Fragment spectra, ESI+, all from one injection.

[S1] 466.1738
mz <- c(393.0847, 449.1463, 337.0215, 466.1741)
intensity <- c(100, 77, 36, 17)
annotation <- c("C15H23O8P2+", "C19H31O8P2+", "C11H15O8P2+", "C19H34NO8P2+ precursor")
-> Ion formula probably C19H34NO8P2+. This ion alone may not settle the call. RT 0.9 min.

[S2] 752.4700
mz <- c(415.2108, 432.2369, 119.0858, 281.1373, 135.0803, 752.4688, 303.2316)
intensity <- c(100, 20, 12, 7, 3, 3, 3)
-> Low-mass fragments fit 119.0858 C9H11+. Formula candidates: C37H71NO12P+ 0.13; C44H66NO9+ 0.11. RT 0.8 min.

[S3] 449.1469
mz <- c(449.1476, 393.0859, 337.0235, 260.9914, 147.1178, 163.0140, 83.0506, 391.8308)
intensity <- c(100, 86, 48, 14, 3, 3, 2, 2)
annotation <- c("C19H31O8P2+ precursor", "C15H23O8P2+", "C11H15O8P2+", "C5H11O8P2+", NA, NA, NA, NA)
-> Tentatively CC(C)(C)c1ccc(OP2(=O)OCC3(COP(=O)(O)OC3)CO2)c(C(C)(C)C)c1 (C19H30O8P2, [M+H]+). RT 0.9 min.
Ranked candidates for C19H30O8P2 [M+H]+: CC(C)(C)c1ccc(OP2(=O)OCC3(COP(=O)(O)OC3)CO2)c(C(C)(C)C)c1: 0.51; not listed: 0.49

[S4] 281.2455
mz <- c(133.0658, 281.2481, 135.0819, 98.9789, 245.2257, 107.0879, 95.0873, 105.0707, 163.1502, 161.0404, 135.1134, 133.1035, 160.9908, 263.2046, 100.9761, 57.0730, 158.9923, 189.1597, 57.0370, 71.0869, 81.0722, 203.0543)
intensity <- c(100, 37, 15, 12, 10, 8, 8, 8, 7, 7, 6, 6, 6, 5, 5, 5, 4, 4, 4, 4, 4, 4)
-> Ion formula probably C18H33O2+. RT 1.0 min.

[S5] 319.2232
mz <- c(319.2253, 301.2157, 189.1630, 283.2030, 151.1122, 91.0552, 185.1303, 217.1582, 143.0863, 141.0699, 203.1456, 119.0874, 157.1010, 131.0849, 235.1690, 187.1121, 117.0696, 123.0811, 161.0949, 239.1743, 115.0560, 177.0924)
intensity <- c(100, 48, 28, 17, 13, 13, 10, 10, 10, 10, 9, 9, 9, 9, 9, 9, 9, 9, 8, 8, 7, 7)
annotation <- c("C20H31O3+ precursor", "C20H29O2+", "C14H21+", NA, "C10H15O+", "C7H7+", NA, "C15H21O+", "C11H11+", "C11H9+", NA, NA, "C12H13+", "C10H11+", "C15H23O2+", "C13H15O+", "C9H9+", "C8H11O+", "C11H13O+", NA, NA, "C11H13O2+")
-> Ion formula probably C20H31O3+. RT 0.8 min.

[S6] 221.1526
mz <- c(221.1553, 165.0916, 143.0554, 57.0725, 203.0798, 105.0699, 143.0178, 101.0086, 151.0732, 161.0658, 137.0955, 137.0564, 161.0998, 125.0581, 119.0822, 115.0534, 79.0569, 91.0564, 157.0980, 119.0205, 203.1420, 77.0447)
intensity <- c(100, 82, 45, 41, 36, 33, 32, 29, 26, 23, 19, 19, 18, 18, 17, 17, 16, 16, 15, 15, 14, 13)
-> Composition C14H21O2+; not identified further. Some main peaks are unassigned, so the spectrum may be mixed. RT 0.9 min.

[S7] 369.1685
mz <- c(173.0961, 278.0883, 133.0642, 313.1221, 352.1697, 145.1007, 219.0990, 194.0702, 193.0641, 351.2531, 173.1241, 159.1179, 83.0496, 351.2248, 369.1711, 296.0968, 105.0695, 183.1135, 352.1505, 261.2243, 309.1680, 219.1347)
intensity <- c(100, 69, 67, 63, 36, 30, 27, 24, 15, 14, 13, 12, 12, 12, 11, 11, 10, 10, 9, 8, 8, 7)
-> Ion formula probably C22H25O5+. This scan alone may not settle the call. RT 1.0 min.

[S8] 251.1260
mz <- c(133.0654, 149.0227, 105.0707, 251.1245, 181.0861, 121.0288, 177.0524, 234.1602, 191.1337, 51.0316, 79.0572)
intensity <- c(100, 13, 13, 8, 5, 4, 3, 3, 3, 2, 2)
annotation <- c("C9H9O+", "C8H5O3+", "C8H9+", NA, "C10H13O3+", NA, NA, NA, NA, NA, NA)
-> C14H19O4+; most likely C14H18O4 as [M+H]+. No structure assigned. Likely class: Benzene and substituted derivatives. RT 1.0 min.

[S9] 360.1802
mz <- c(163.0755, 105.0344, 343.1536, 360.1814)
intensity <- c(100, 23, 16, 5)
annotation <- c("C10H11O2+", "C7H5O+", "C20H23O5+", "C20H26NO5+ precursor")
-> [M+NH4]+ of C20H22O5; a weak lead is Di(propylene glycol) dibenzoate, CC(COCC(C)OC(=O)c1ccccc1)OC(=O)c1ccccc1 or something close to it. RT 1.0 min.
Ranked candidates for C20H22O5 [M+NH4]+: Di(propylene glycol) dibenzoate, CC(COCC(C)OC(=O)c1ccccc1)OC(=O)c1ccccc1: 0.40; 3-(3-benzoyloxypropoxy)propyl benzoate, O=C(OCCCOCCCOC(=O)c1ccccc1)c1ccccc1: 0.08; 2-(2-benzoyloxypropoxy)propyl benzoate, CC(COC(=O)c1ccccc1)OCC(C)OC(=O)c1ccccc1: 0.04; 2-(1-benzoyloxypropan-2-yloxy)propyl benzoate, CC(COC(=O)c1ccccc1)OC(C)COC(=O)c1ccccc1: 0.03; not listed: 0.45

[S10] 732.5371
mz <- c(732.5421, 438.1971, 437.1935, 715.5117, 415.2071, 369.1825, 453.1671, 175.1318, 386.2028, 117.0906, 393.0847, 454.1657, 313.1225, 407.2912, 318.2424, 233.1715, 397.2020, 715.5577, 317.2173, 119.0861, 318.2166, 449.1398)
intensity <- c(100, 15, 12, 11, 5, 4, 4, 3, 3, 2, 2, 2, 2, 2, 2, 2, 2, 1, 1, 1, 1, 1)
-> Mass differences fit NH3 to 715.5117. Low-mass fragments fit 119.0861 C9H11+. RT 0.9 min.

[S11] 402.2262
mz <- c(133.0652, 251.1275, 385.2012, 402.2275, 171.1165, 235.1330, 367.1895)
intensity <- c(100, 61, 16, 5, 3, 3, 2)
annotation <- c("C9H9O+", "C14H19O4+", "C23H29O5+", "C23H32NO5+ precursor", NA, NA, NA)
-> Ion formula probably C23H32NO5+. RT 0.9 min.

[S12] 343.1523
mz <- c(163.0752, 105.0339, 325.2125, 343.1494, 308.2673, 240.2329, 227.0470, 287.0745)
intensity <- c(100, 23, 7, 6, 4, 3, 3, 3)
annotation <- c("C10H11O2+", "C7H5O+", NA, NA, NA, NA, NA, NA)
-> Tentatively Di(propylene glycol) dibenzoate, CC(COCC(C)OC(=O)c1ccccc1)OC(=O)c1ccccc1 (C20H22O5, [M+H]+). Likely class: Benzene and substituted derivatives. RT 1.0 min.
Ranked candidates for C20H22O5 [M+H]+: Di(propylene glycol) dibenzoate, CC(COCC(C)OC(=O)c1ccccc1)OC(=O)c1ccccc1: 0.68; 2-(2-benzoyloxypropoxy)propyl benzoate, CC(COC(=O)c1ccccc1)OCC(C)OC(=O)c1ccccc1: 0.09; 3-(3-benzoyloxypropoxy)propyl benzoate, O=C(OCCCOCCCOC(=O)c1ccccc1)c1ccccc1: 0.08; 2-(1-benzoyloxypropan-2-yloxy)propyl benzoate, CC(COC(=O)c1ccccc1)OC(C)COC(=O)c1ccccc1: 0.08; not listed: 0.07

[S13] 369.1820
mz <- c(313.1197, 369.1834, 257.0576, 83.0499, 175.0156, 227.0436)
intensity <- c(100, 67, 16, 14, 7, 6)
annotation <- c("C17H17N2O4+", "C21H25N2O4+ precursor", "C13H9N2O4+", "C5H7O+", NA, "C12H7N2O3+")
-> Ion formula probably C21H25N2O4+. RT 0.8 min.

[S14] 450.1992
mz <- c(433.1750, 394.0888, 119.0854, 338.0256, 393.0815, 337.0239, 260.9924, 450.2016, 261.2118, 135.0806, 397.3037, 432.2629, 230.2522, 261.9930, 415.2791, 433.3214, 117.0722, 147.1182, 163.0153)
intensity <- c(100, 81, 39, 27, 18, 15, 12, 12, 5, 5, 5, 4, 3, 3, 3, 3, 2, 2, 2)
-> Mass differences fit NH3 to 433.1750. Low-mass fragments fit 119.0854 C9H11+. RT 1.0 min.

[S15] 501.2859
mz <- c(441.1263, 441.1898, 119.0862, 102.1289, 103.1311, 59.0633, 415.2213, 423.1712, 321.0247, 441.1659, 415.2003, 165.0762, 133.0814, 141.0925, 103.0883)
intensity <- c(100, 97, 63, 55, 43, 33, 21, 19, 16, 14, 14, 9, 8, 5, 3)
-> Low-mass fragments fit 119.0862 C9H11+, 102.1289 C6H16N+. RT 0.9 min.

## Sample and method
Organism or sample type: Rattus norvegicus
Genotype: low capacity runner
Time: 52 weeks of diet
Treatment: ad libitum feeding
Method: reversed phase LC-QTOF
Material: plasma
Feeding state: Fast
Dataset: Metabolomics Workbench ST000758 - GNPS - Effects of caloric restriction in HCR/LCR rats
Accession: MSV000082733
